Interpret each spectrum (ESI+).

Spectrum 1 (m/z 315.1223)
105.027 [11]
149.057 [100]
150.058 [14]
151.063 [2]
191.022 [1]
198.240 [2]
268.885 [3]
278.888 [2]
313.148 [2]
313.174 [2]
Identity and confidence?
Ion formula probably C18H19O5+. A better scan would help confirm this. Some main peaks are unassigned, so the spectrum may be mixed. It comes off at 7 s.

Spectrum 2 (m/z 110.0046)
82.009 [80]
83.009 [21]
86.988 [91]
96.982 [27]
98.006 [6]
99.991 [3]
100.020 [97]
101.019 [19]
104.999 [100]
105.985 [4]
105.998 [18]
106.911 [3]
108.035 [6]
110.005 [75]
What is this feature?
Ion formula probably C5H4NS+. Another ion of the same compound would help confirm this. Some main peaks are unassigned, so the spectrum may be mixed. It comes off at 12 s.

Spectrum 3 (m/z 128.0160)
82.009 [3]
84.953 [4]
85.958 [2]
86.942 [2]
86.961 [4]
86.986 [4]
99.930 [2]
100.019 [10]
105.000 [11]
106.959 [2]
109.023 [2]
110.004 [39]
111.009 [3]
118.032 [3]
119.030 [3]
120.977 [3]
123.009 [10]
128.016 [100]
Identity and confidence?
Tentatively Pyrithione, On1ccccc1=S (C5H5NOS, [M+H]+). It comes off at 12 s.

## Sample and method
Organism or sample type: Homo sapiens
MS platform: maXis
Study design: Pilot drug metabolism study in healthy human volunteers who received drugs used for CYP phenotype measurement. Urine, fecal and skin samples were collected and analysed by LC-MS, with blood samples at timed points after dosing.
Run details: clinical group: healthy; material: skin
Study: DrugMetabolism
Keywords: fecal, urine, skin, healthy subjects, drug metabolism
